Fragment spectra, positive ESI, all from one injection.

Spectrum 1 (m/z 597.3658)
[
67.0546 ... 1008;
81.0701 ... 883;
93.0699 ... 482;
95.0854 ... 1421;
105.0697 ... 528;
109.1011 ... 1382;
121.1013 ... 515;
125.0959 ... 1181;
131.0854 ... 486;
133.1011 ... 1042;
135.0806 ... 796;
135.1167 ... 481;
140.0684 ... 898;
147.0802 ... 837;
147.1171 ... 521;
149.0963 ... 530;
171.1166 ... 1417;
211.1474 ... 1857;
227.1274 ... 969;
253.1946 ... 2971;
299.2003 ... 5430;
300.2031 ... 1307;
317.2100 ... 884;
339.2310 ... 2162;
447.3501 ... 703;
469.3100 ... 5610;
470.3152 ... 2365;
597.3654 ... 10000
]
Ion formula probably C33H49N4O6+. A better scan would help confirm this. Elutes at 4.6 min.
Candidates for C33H48N4O6 [M+H]+, with the chance of each: Stercobilinogen, CCC1C(=O)NC(Cc2[nH]c(Cc3[nH]c(CC4NC(=O)C(C)C4CC)c(C)c3CCC(=O)O)c(CCC(=O)O)c2C)C1C 0.38 | none of these 0.62
Peak formulas, by exact mass: 597.3654: C33H49N4O6+ precursor | 469.3100: C31H39N3O+• | 447.3501: C29H43N4+ (loss of C4H6O6) | 339.2310: C23H31O2+ | 317.2100: C20H29O3+ | 299.2003: C20H27O2+ | 253.1946: C19H25+ | 227.1274: C12H19O4+ | 211.1474: C16H19+ | 171.1166: C13H15+ | 149.0963: C10H13O+ | 147.1171: C11H15+ | 147.0802: C10H11O+ | 140.0684: C5H8N4O+• | 135.1167: C10H15+ | 135.0806: C9H11O+ | 133.1011: C10H13+ | 131.0854: C10H11+ | 125.0959: C8H13O+ | 121.1013: C9H13+ | 109.1011: C8H13+ | 105.0697: C8H9+ | 95.0854: C7H11+ | 93.0699: C7H9+ | 81.0701: C6H9+ | 67.0546: C5H7+

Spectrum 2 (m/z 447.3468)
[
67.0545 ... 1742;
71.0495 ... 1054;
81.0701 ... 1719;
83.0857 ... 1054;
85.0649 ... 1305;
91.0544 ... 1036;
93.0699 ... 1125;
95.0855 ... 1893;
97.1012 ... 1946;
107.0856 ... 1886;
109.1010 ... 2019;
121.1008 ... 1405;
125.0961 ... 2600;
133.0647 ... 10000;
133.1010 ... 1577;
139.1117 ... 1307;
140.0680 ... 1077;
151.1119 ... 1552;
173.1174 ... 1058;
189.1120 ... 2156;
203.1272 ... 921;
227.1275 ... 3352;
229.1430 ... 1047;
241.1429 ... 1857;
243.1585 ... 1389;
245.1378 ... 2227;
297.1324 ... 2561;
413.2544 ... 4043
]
Ion formula probably C28H47O4+. A better scan would help confirm this. Elutes at 4.6 min.
Peak formulas, by exact mass: 243.1585: C13H23O4+ | 241.1429: C13H21O4+ | 229.1430: C12H21O4+ | 227.1275: C12H19O4+ | 203.1272: C10H19O4+ | 189.1120: C9H17O4+ | 173.1174: C9H17O3+ | 151.1119: C10H15O+ | 139.1117: C9H15O+ | 133.1010: C10H13+ | 133.0647: C9H9O+ | 125.0961: C8H13O+ | 121.1008: C9H13+ | 109.1010: C8H13+ | 107.0856: C8H11+ | 97.1012: C7H13+ | 95.0855: C7H11+ | 93.0699: C7H9+ | 91.0544: C7H7+ | 85.0649: C5H9O+ | 83.0857: C6H11+ | 81.0701: C6H9+ | 71.0495: C4H7O+ | 67.0545: C5H7+

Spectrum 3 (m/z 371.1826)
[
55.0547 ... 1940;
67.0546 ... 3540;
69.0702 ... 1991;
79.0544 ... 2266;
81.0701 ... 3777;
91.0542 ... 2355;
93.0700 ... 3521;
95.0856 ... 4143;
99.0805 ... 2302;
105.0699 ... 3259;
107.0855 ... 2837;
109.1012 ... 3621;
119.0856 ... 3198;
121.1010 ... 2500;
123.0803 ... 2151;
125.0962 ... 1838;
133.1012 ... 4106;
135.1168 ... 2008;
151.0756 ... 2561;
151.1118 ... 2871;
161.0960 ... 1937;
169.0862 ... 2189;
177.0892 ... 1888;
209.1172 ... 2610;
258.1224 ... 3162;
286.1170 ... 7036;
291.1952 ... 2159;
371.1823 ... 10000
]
Ion formula probably C20H28NaO5+. This ion alone may not settle the call. Elutes at 4.6 min.
Peak formulas, by exact mass: 371.1823: C20H28NaO5+ precursor | 291.1952: C18H27O3+ (loss of C2HNaO2) | 286.1170: C15H19NaO4+• | 258.1224: C14H19NaO3+• | 209.1172: C12H17O3+ (loss of C8H11NaO2) | 177.0892: C9H14NaO2+ (loss of C11H14O3) | 169.0862: C9H13O3+ | 161.0960: C11H13O+ | 151.1118: C10H15O+ | 151.0756: C9H11O2+ | 135.1168: C10H15+ | 133.1012: C10H13+ | 125.0962: C8H13O+ | 123.0803: C8H11O+ | 121.1010: C9H13+ | 119.0856: C9H11+ | 109.1012: C8H13+ | 107.0855: C8H11+ | 105.0699: C8H9+ | 99.0805: C6H11O+ | 95.0856: C7H11+ | 93.0700: C7H9+ | 91.0542: C7H7+ | 81.0701: C6H9+ | 79.0544: C6H7+ | 69.0702: C5H9+ | 67.0546: C5H7+ | 55.0547: C4H7+

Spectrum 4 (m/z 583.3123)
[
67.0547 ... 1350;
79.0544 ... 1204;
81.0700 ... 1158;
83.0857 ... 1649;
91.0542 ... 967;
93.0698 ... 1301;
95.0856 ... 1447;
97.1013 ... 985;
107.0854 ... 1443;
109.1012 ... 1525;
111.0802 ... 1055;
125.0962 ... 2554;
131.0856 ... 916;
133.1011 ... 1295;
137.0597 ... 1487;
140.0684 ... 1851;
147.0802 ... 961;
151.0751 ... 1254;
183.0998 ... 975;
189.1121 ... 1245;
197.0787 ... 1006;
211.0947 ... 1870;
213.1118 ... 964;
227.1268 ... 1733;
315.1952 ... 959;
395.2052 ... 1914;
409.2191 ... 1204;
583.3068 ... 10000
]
Ion formula probably C28H48NaO11+. Elutes at 4.6 min.
Peak formulas, by exact mass: 583.3068: C28H48NaO11+ precursor | 409.2191: C20H34NaO7+ (loss of C8H14O4) | 315.1952: C20H27O3+ | 227.1268: C12H19O4+ | 213.1118: C11H17O4+ | 211.0947: C9H16NaO4+ | 197.0787: C8H14NaO4+ | 189.1121: C9H17O4+ | 183.0998: C8H16NaO3+ | 151.0751: C9H11O2+ | 147.0802: C10H11O+ | 133.1011: C10H13+ | 131.0856: C10H11+ | 125.0962: C8H13O+ | 111.0802: C7H11O+ | 109.1012: C8H13+ | 107.0854: C8H11+ | 97.1013: C7H13+ | 95.0856: C7H11+ | 93.0698: C7H9+ | 91.0542: C7H7+ | 83.0857: C6H11+ | 81.0700: C6H9+ | 79.0544: C6H7+ | 67.0547: C5H7+

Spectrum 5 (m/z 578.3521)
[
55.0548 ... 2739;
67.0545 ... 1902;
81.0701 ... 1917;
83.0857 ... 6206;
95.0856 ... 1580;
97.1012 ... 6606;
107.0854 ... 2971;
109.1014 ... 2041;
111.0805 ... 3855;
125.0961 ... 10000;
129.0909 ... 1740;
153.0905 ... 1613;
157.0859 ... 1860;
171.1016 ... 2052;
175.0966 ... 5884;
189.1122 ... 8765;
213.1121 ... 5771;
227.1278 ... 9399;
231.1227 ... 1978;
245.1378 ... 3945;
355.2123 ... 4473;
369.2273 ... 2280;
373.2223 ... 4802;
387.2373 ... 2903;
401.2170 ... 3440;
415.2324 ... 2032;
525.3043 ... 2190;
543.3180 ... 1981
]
Ion formula probably C28H52NO11+. Elutes at 4.6 min.
Peak formulas, by exact mass: 543.3180: C28H47O10+ (loss of H2O + NH3) | 525.3043: C28H45O9+ (loss of 2 H2O + NH3) | 415.2324: C21H35O8+ (loss of C7H17NO3) | 401.2170: C20H33O8+ (loss of C8H19NO3) | 387.2373: C20H35O7+ (loss of C8H17NO4) | 373.2223: C19H33O7+ | 369.2273: C20H33O6+ | 355.2123: C19H31O6+ | 245.1378: C12H21O5+ | 231.1227: C11H19O5+ | 227.1278: C12H19O4+ | 213.1121: C11H17O4+ | 189.1122: C9H17O4+ | 175.0966: C8H15O4+ | 171.1016: C9H15O3+ | 157.0859: C8H13O3+ | 153.0905: C9H13O2+ | 129.0909: C7H13O2+ | 125.0961: C8H13O+ | 111.0805: C7H11O+ | 109.1014: C8H13+ | 107.0854: C8H11+ | 97.1012: C7H13+ | 95.0856: C7H11+ | 83.0857: C6H11+ | 81.0701: C6H9+ | 67.0545: C5H7+ | 55.0548: C4H7+

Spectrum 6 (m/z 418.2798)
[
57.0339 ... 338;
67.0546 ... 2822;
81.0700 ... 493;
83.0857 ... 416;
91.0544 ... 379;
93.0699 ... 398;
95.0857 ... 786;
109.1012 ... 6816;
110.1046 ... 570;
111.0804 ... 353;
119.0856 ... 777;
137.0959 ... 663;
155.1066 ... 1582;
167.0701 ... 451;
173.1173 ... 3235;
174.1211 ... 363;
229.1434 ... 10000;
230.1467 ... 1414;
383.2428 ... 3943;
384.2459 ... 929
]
Ion formula probably C21H40NO7+. Elutes at 4.6 min.
Peak formulas, by exact mass: 383.2428: C21H35O6+ (loss of H2O + NH3) | 229.1434: C12H21O4+ (loss of C9H19NO3) | 173.1173: C9H17O3+ | 167.0701: C9H11O3+ | 155.1066: C9H15O2+ | 137.0959: C9H13O+ | 119.0856: C9H11+ | 109.1012: C8H13+ | 95.0857: C7H11+ | 83.0857: C6H11+ | 81.0700: C6H9+ | 67.0546: C5H7+

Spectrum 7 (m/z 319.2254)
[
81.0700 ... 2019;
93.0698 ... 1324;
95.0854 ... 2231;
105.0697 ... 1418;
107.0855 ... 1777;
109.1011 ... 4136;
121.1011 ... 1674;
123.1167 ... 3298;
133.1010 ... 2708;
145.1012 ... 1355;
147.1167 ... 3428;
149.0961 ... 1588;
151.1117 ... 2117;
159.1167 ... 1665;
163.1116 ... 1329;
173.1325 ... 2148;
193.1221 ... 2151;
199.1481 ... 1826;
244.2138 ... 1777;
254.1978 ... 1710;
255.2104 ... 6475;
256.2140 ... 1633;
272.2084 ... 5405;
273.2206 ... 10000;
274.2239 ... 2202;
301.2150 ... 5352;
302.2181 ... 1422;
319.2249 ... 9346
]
Ion C20H31O3+, likely [M+H]+ of C20H30O3; structure open. Elutes at 4.6 min.
Candidates, with the chance of each: Isosteviol, CC12CCC3C(CCC4C(C)(C(=O)O)CCCC34C)(CC1=O)C2 as [M+H]+ 0.12 | Steviol, C=C1CC23CCC4C(C)(C(=O)O)CCCC4(C)C2CCC1(O)C3 as [M+H]+ 0.09 | C=C1CCC2C(C)(C(=O)O)CCCC2(C)C1CCC(=CCO)CO as [M+H-H2O]+ 0.07 | CC(C)C1=CC2(O)CCC3C(C)(C)CCCC34C(=O)OC24CC1 as [M+H]+ 0.05 | none of these 0.67
Peak formulas, by exact mass: 319.2249: C20H31O3+ precursor | 301.2150: C20H29O2+ (loss of H2O) | 273.2206: C19H29O+ (loss of CH2O2) | 255.2104: C19H27+ (loss of CH2O2 + H2O) | 199.1481: C15H19+ (loss of C5H12O3) | 193.1221: C12H17O2+ (loss of C8H14O) | 173.1325: C13H17+ (loss of C7H14O3) | 163.1116: C11H15O+ (loss of C9H16O2) | 159.1167: C12H15+ (loss of C8H16O3) | 151.1117: C10H15O+ (loss of C10H16O2) | 149.0961: C10H13O+ (loss of C10H18O2) | 147.1167: C11H15+ (loss of C9H16O3) | 145.1012: C11H13+ (loss of C9H18O3) | 133.1010: C10H13+ (loss of C10H18O3) | 123.1167: C9H15+ (loss of C11H16O3) | 121.1011: C9H13+ (loss of C11H18O3) | 109.1011: C8H13+ | 107.0855: C8H11+ | 105.0697: C8H9+ | 95.0854: C7H11+ | 93.0698: C7H9+ | 81.0700: C6H9+

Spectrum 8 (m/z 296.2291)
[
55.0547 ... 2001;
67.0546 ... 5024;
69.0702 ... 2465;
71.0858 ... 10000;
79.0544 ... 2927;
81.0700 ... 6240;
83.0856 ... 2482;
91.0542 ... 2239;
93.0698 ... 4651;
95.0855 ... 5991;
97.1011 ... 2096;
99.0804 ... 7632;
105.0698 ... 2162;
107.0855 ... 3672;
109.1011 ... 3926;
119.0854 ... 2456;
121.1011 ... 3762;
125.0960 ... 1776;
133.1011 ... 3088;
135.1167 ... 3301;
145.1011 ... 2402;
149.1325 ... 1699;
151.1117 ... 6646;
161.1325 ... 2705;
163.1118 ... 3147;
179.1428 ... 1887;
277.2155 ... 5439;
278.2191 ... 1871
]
Ion formula probably C18H31O3+. The selected precursor is its M+1 isotope peak. Elutes at 4.6 min.

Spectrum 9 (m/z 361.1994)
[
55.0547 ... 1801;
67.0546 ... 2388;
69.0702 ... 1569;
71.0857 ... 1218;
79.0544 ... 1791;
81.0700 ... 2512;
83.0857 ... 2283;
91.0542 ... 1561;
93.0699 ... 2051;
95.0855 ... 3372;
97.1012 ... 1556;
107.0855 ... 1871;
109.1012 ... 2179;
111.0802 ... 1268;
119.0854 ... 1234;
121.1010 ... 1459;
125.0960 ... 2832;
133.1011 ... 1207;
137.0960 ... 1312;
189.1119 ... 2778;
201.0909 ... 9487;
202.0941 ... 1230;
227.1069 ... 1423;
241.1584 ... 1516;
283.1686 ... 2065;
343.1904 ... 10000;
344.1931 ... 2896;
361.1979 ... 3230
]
Ion formula probably C19H30NaO5+. This ion alone may not settle the call. Elutes at 4.6 min.
Peak formulas, by exact mass: 361.1979: C19H30NaO5+ precursor | 283.1686: C19H23O2+ (loss of H7NaO3) | 241.1584: C17H21O+ (loss of C2H9NaO4) | 189.1119: C9H17O4+ (loss of C10H13NaO) | 137.0960: C9H13O+ | 133.1011: C10H13+ | 125.0960: C8H13O+ | 121.1010: C9H13+ | 119.0854: C9H11+ | 111.0802: C7H11O+ | 109.1012: C8H13+ | 107.0855: C8H11+ | 97.1012: C7H13+ | 95.0855: C7H11+ | 93.0699: C7H9+ | 91.0542: C7H7+ | 83.0857: C6H11+ | 81.0700: C6H9+ | 79.0544: C6H7+ | 71.0857: C5H11+ | 69.0702: C5H9+ | 67.0546: C5H7+ | 55.0547: C4H7+

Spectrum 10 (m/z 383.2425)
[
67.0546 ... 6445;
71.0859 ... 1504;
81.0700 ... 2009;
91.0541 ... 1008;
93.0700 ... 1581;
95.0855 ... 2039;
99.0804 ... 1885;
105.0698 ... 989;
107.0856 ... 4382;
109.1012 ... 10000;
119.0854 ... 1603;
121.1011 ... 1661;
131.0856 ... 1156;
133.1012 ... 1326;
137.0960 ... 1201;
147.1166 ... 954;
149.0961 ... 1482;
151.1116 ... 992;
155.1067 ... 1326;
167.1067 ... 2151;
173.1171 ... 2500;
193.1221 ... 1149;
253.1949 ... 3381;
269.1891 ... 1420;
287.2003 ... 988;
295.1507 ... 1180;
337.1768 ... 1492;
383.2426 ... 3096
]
Ion formula probably C21H35O6+. This spectrum alone may not be enough to confirm it. Elutes at 4.6 min.
Peak formulas, by exact mass: 383.2426: C21H35O6+ precursor | 287.2003: C19H27O2+ (loss of C2H8O4) | 269.1891: C19H25O+ (loss of C2H10O5) | 253.1949: C19H25+ (loss of C2H10O6) | 193.1221: C12H17O2+ (loss of C9H18O4) | 173.1171: C9H17O3+ | 167.1067: C10H15O2+ | 155.1067: C9H15O2+ | 151.1116: C10H15O+ | 149.0961: C10H13O+ | 147.1166: C11H15+ | 137.0960: C9H13O+ | 133.1012: C10H13+ | 131.0856: C10H11+ | 121.1011: C9H13+ | 119.0854: C9H11+ | 109.1012: C8H13+ | 107.0856: C8H11+ | 105.0698: C8H9+ | 99.0804: C6H11O+ | 95.0855: C7H11+ | 93.0700: C7H9+ | 91.0541: C7H7+ | 81.0700: C6H9+ | 71.0859: C5H11+ | 67.0546: C5H7+

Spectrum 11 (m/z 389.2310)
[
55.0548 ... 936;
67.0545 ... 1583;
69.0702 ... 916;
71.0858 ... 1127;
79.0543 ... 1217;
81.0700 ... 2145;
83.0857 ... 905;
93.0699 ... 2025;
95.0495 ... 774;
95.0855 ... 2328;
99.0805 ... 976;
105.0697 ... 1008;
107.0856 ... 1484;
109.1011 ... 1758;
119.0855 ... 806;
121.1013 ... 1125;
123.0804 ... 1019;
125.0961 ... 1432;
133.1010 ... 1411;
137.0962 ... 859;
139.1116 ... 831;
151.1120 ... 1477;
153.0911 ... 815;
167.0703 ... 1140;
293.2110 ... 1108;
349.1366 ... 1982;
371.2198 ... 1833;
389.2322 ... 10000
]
Ion formula probably C23H33O5+. Elutes at 4.7 min.
Peak formulas, by exact mass: 389.2322: C23H33O5+ precursor | 371.2198: C23H31O4+ (loss of H2O) | 293.2110: C18H29O3+ (loss of C5H4O2) | 167.0703: C9H11O3+ | 153.0911: C9H13O2+ | 151.1120: C10H15O+ | 139.1116: C9H15O+ | 137.0962: C9H13O+ | 133.1010: C10H13+ | 125.0961: C8H13O+ | 123.0804: C8H11O+ | 121.1013: C9H13+ | 119.0855: C9H11+ | 109.1011: C8H13+ | 107.0856: C8H11+ | 105.0697: C8H9+ | 99.0805: C6H11O+ | 95.0855: C7H11+ | 95.0495: C6H7O+ | 93.0699: C7H9+ | 83.0857: C6H11+ | 81.0700: C6H9+ | 79.0543: C6H7+ | 71.0858: C5H11+ | 69.0702: C5H9+ | 67.0545: C5H7+ | 55.0548: C4H7+

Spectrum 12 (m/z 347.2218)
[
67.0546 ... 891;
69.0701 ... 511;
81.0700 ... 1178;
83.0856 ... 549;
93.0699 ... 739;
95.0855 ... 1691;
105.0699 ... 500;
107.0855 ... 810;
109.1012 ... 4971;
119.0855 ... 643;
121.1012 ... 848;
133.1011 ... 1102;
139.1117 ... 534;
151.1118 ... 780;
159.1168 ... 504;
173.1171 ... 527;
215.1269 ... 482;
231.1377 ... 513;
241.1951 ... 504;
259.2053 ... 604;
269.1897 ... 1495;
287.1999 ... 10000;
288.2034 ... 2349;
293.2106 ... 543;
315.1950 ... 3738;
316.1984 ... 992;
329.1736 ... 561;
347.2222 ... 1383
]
Ion C21H31O4+, likely [M+H]+ of C21H30O4; structure open. Class: Prenol lipids. Elutes at 4.7 min.
Peak formulas, by exact mass: 347.2222: C21H31O4+ precursor | 315.1950: C20H27O3+ (loss of CH4O) | 293.2106: C18H29O3+ (loss of C3H2O) | 287.1999: C19H27O2+ (loss of C2H4O2) | 269.1897: C19H25O+ (loss of C2H6O3) | 259.2053: C18H27O+ (loss of C3H4O3) | 241.1951: C18H25+ (loss of C3H6O4) | 231.1377: C15H19O2+ (loss of C6H12O2) | 215.1269: C11H19O4+ (loss of C10H12) | 173.1171: C9H17O3+ (loss of C12H14O) | 159.1168: C12H15+ (loss of C9H16O4) | 151.1118: C10H15O+ (loss of C11H16O3) | 139.1117: C9H15O+ | 133.1011: C10H13+ | 121.1012: C9H13+ | 119.0855: C9H11+ | 109.1012: C8H13+ | 107.0855: C8H11+ | 105.0699: C8H9+ | 95.0855: C7H11+ | 93.0699: C7H9+ | 83.0856: C6H11+ | 81.0700: C6H9+ | 69.0701: C5H9+ | 67.0546: C5H7+

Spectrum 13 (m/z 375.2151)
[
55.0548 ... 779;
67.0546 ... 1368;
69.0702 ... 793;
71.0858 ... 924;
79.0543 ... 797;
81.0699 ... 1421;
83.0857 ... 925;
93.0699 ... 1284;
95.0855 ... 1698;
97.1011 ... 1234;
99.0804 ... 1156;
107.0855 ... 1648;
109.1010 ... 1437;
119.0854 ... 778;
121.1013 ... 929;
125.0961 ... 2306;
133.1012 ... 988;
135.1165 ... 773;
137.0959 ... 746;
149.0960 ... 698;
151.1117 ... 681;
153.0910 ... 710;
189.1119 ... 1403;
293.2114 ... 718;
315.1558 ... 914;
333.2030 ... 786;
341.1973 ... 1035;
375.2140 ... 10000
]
Ion formula probably C22H31O5+. Elutes at 4.7 min.
Peak formulas, by exact mass: 375.2140: C22H31O5+ precursor | 293.2114: C18H29O3+ (loss of C4H2O2) | 189.1119: C9H17O4+ (loss of C13H14O) | 153.0910: C9H13O2+ | 151.1117: C10H15O+ | 149.0960: C10H13O+ | 137.0959: C9H13O+ | 135.1165: C10H15+ | 133.1012: C10H13+ | 125.0961: C8H13O+ | 121.1013: C9H13+ | 119.0854: C9H11+ | 109.1010: C8H13+ | 107.0855: C8H11+ | 99.0804: C6H11O+ | 97.1011: C7H13+ | 95.0855: C7H11+ | 93.0699: C7H9+ | 83.0857: C6H11+ | 81.0699: C6H9+ | 79.0543: C6H7+ | 71.0858: C5H11+ | 69.0702: C5H9+ | 67.0546: C5H7+ | 55.0548: C4H7+

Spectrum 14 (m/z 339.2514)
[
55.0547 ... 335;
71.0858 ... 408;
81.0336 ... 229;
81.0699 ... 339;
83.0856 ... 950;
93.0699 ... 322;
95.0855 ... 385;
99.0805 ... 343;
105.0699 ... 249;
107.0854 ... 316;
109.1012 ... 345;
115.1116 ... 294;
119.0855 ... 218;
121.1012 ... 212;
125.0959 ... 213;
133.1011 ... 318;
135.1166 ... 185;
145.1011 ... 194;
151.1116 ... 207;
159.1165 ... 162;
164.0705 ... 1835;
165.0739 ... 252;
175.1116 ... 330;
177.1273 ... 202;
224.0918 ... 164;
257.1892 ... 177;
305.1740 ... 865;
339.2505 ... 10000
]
Ion formula probably C20H35O4+. Elutes at 4.7 min.
Peak formulas, by exact mass: 339.2505: C20H35O4+ precursor | 257.1892: C18H25O+ (loss of C2H10O3) | 177.1273: C12H17O+ (loss of C8H18O3) | 175.1116: C12H15O+ (loss of C8H20O3) | 159.1165: C12H15+ (loss of C8H20O4) | 151.1116: C10H15O+ (loss of C10H20O3) | 145.1011: C11H13+ (loss of C9H22O4) | 135.1166: C10H15+ | 133.1011: C10H13+ | 125.0959: C8H13O+ | 121.1012: C9H13+ | 119.0855: C9H11+ | 115.1116: C7H15O+ | 109.1012: C8H13+ | 107.0854: C8H11+ | 105.0699: C8H9+ | 99.0805: C6H11O+ | 95.0855: C7H11+ | 93.0699: C7H9+ | 83.0856: C6H11+ | 81.0699: C6H9+ | 81.0336: C5H5O+ | 71.0858: C5H11+ | 55.0547: C4H7+

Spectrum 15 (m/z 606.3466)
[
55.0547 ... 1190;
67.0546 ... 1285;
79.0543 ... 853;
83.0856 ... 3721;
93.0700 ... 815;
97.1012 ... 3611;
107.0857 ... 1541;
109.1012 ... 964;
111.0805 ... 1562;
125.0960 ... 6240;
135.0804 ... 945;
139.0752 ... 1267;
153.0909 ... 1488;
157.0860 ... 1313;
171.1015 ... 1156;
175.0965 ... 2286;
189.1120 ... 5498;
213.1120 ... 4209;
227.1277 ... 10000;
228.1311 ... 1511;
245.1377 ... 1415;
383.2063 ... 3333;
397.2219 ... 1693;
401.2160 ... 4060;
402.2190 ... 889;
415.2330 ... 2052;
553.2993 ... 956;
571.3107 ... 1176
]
Ion formula probably C29H52NO12+. Elutes at 4.7 min.
Peak formulas, by exact mass: 571.3107: C29H47O11+ (loss of H2O + NH3) | 553.2993: C29H45O10+ (loss of 2 H2O + NH3) | 415.2330: C21H35O8+ (loss of C8H17NO4) | 401.2160: C20H33O8+ | 397.2219: C21H33O7+ | 383.2063: C20H31O7+ | 245.1377: C12H21O5+ | 227.1277: C12H19O4+ | 213.1120: C11H17O4+ | 189.1120: C9H17O4+ | 175.0965: C8H15O4+ | 171.1015: C9H15O3+ | 157.0860: C8H13O3+ | 153.0909: C9H13O2+ | 139.0752: C8H11O2+ | 135.0804: C9H11O+ | 125.0960: C8H13O+ | 111.0805: C7H11O+ | 109.1012: C8H13+ | 107.0857: C8H11+ | 97.1012: C7H13+ | 93.0700: C7H9+ | 83.0856: C6H11+ | 79.0543: C6H7+ | 67.0546: C5H7+ | 55.0547: C4H7+

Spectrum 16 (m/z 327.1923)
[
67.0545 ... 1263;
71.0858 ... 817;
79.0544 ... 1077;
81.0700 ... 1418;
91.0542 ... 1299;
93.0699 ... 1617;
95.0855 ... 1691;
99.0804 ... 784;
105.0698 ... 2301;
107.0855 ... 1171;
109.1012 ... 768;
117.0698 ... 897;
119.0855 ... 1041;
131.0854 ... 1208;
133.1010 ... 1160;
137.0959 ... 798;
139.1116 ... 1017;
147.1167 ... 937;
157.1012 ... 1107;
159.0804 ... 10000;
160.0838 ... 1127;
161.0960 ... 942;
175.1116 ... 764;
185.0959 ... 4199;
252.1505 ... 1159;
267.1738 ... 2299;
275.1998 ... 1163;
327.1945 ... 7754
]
Formula candidates: C19H28NaO3+, score 0.10. By mass alone: 157.1012 C12H13+, 147.1167 C11H15+, 133.1010 C10H13+, 131.0854 C10H11+, 119.0855 C9H11+, 117.0698 C9H9+, 109.1012 C8H13+, 107.0855 C8H11+, 105.0698 C8H9+, 95.0855 C7H11+, 93.0699 C7H9+, 91.0542 C7H7+, 81.0700 C6H9+, 79.0544 C6H7+, 71.0858 C5H11+, 67.0545 C5H7+. Elutes at 4.7 min.

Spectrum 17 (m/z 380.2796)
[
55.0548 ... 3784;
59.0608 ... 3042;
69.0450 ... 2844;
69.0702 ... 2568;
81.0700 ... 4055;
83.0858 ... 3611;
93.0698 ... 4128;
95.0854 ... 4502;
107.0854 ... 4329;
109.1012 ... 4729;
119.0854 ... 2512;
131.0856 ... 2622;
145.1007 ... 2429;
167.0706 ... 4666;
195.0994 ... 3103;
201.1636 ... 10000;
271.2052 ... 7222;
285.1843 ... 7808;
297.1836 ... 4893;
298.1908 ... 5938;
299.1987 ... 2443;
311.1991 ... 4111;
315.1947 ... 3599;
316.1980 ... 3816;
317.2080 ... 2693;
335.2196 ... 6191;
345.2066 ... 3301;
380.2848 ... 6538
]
Formula candidates: C22H38NO4+, score 0.62. Assuming C22H38NO4+: peaks explained: 335.2196 C20H31O4+, 299.1987 C20H27O2+, 285.1843 C19H25O2+, 271.2052 C19H27O+, 201.1636 C15H21+, 167.0706 C9H11O3+, 145.1007 C11H13+, 131.0856 C10H11+, 119.0854 C9H11+, 109.1012 C8H13+, 107.0854 C8H11+, 95.0854 C7H11+, 93.0698 C7H9+, 83.0858 C6H11+, 81.0700 C6H9+, 69.0702 C5H9+, 55.0548 C4H7+. Elutes at 4.7 min.

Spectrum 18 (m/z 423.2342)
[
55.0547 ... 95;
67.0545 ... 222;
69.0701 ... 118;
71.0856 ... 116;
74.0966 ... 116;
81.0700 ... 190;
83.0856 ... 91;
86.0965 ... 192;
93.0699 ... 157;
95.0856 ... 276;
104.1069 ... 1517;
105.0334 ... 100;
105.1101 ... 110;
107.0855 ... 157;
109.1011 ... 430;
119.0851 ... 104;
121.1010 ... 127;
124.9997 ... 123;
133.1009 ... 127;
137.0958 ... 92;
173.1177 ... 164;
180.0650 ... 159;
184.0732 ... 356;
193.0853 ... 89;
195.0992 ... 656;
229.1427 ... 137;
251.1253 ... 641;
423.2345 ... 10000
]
By mass alone: 173.1177 C9H17O3+, 133.1009 C10H13+, 121.1010 C9H13+, 119.0851 C9H11+, 109.1011 C8H13+, 107.0855 C8H11+, 104.1069 C5H14NO+, 95.0856 C7H11+, 93.0699 C7H9+, 86.0965 C5H12N+, 83.0856 C6H11+, 81.0700 C6H9+, 74.0966 C4H12N+, 71.0856 C5H11+, 69.0701 C5H9+, 67.0545 C5H7+, 55.0547 C4H7+. Commonly read as 104.1069 (choline), though other structures fit. Elutes at 4.7 min.

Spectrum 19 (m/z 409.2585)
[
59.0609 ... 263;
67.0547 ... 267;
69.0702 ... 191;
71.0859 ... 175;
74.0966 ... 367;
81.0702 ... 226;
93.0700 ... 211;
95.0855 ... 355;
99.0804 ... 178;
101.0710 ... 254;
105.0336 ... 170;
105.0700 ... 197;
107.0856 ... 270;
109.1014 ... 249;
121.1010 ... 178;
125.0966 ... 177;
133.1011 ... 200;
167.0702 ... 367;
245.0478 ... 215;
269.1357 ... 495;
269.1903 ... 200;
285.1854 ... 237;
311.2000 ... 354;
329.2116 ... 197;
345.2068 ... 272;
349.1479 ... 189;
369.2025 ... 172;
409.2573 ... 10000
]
Ion formula probably C23H37O6+. This ion alone may not settle the call. Elutes at 4.7 min.
Peak formulas, by exact mass: 409.2573: C23H37O6+ precursor | 345.2068: C21H29O4+ (loss of C2H8O2) | 329.2116: C21H29O3+ (loss of C2H8O3) | 311.2000: C21H27O2+ (loss of C2H10O4) | 167.0702: C9H11O3+ | 133.1011: C10H13+ | 125.0966: C8H13O+ | 121.1010: C9H13+ | 109.1014: C8H13+ | 107.0856: C8H11+ | 105.0700: C8H9+ | 105.0336: C7H5O+ | 99.0804: C6H11O+ | 95.0855: C7H11+ | 93.0700: C7H9+ | 81.0702: C6H9+ | 71.0859: C5H11+ | 69.0702: C5H9+ | 67.0547: C5H7+

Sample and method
Organism: Mus musculus
Acquired on: Q Exactive
Preparation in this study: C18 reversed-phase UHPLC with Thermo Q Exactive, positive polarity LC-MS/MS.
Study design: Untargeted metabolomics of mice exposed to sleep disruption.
Strain: C57BL/6N
Treatment: sleep disruption (group not specified)
Method: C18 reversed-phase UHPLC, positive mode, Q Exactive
Data set: ONR MouseStudy
Keywords: Sleep disruption
